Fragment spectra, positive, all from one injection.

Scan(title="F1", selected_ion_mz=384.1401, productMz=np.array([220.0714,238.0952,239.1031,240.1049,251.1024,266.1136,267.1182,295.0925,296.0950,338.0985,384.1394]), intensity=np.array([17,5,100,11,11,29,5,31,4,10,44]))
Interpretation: Formula candidates: C16H22N3O8+ 0.59. If right, neutral C16H21N3O8, [M+H]+. Under C16H22N3O8+: fragment formulas: 338.0985 C14H16N3O7+, 295.0925 C13H15N2O6+, 266.1136 C12H16N3O4+, 251.1024 C12H15N2O4+, 239.1031 C11H15N2O4+, 238.0952 C8H16NO7+, 220.0714 C10H10N3O3+. Eluted at 3.5 min.

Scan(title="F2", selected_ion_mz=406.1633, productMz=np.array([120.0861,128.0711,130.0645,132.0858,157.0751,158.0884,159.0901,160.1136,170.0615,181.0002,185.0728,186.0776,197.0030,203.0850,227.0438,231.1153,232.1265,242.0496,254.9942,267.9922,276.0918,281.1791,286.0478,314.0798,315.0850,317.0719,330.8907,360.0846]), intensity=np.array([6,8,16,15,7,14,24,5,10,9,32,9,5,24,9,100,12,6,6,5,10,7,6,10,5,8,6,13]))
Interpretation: Losses from the precursor: C8H13NO5 to 203.0850. Low-mass fragments fit 160.1136 C11H14N+. Eluted at 3.5 min.

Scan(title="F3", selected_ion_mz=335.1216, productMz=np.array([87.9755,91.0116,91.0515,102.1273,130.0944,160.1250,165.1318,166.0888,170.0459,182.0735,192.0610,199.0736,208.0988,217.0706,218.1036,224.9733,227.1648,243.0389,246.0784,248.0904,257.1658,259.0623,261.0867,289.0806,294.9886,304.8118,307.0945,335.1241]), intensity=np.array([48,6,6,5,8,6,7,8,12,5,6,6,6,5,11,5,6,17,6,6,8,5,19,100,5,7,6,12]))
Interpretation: Tentatively CCOC(=O)c1c(-c2ccc(F)cc2)nc(SC)nc1C(C)C (C17H19FN2O2S, [M+H]+). (p = 0.67). Eluted at 3.4 min.
Chance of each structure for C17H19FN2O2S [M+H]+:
CCOC(=O)c1c(-c2ccc(F)cc2)nc(SC)nc1C(C)C (67%)
something else (33%)
Peak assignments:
91.0515 C2H7N2O2+
170.0459 C8H9FNS+
246.0784 C14H13FNS+
259.0623 C15H12FOS+
261.0867 C14H14FN2S+
289.0806 C15H14FN2OS+
307.0945 C15H16FN2O2S+
335.1241 C17H20FN2O2S+ precursor

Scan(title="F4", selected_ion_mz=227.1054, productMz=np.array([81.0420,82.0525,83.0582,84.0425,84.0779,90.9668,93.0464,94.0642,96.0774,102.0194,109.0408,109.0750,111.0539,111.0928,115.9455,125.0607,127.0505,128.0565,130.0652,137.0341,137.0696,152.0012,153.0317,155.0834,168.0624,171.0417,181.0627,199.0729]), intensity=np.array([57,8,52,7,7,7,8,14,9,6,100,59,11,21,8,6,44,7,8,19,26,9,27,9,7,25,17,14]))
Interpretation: Losses from the precursor: C2H6O to 181.0627, C4H8 to 171.0417. Low-mass fragments fit 111.0928 C6H11N2+, 102.0194 C3H4NO3+. Eluted at 3.5 min.

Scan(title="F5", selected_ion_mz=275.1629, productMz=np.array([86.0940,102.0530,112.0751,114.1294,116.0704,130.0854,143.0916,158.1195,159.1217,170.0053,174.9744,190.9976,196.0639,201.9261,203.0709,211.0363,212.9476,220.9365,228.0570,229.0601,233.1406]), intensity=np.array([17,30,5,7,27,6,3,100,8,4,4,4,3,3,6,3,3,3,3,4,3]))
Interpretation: Low-mass fragments fit 116.0704 C5H10NO2+, 114.1294 C7H16N+. Eluted at 3.4 min.

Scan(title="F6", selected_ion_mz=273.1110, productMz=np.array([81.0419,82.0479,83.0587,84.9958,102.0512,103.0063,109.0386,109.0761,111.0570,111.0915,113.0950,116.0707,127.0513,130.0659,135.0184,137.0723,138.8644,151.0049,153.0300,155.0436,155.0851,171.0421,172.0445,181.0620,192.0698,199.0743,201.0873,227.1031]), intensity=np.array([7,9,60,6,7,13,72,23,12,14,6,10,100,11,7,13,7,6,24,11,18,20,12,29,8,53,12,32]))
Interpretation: Likely formula C11H16N2O6 ([M+H]+, ion C11H17N2O6+). Likely class: Carboxylic acids and derivatives. (p = 0.88). Eluted at 3.5 min.
Peak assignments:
109.0386 C5H5N2O+
109.0761 C6H9N2+
111.0570 C5H7N2O+
111.0915 C6H11N2+
113.0950 C7H13O+
116.0707 C5H10NO2+
127.0513 C5H7N2O2+
130.0659 C9H8N+
137.0723 C7H9N2O+
153.0300 C6H5N2O3+
171.0421 C6H7N2O4+
181.0620 C8H9N2O3+
199.0743 C8H11N2O4+
201.0873 C8H13N2O4+
227.1031 C10H15N2O4+

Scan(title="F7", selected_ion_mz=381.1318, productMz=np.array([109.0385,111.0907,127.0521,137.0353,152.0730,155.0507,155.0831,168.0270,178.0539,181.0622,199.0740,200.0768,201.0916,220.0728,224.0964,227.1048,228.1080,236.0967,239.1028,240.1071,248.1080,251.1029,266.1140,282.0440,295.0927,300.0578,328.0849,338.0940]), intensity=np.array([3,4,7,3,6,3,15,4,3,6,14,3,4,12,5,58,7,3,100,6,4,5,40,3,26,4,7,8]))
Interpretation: Formula candidates: C17H21N2O8+ 0.16. Eluted at 3.5 min.

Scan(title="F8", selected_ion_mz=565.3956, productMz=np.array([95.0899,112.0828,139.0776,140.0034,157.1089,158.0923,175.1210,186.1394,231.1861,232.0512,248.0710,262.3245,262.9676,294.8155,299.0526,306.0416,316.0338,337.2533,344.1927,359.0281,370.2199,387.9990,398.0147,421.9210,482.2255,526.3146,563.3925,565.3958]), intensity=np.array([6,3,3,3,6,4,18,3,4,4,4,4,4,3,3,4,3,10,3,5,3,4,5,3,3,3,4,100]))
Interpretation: [M+H]+ of C30H52N4O6; probably Arg-CA, CC(CCC(=O)NC(CCCNC(=N)N)C(=O)O)C1CCC2C3C(O)CC4CC(O)CCC4(C)C3CC(O)C12C or a near isomer. Likely class: Steroids and steroid derivatives. This scan alone may not settle the call. (p = 0.74). Eluted at 3.5 min.
Peak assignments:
139.0776 C8H11O2+
157.1089 C6H13N4O+
158.0923 C6H12N3O2+
175.1210 C6H15N4O2+
231.1861 C15H23N2+
248.0710 C16H10NO2+
337.2533 C19H33N2O3+

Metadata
Instrument: maXis
Material: synthetic conjugated bile acid mixture (bile acids CA, CDCA, DCA, HDCA, UDCA, muricholic acids with amino acids)
Method: maXis Q-ToF LC-MS/MS
Run type: standard
Dataset: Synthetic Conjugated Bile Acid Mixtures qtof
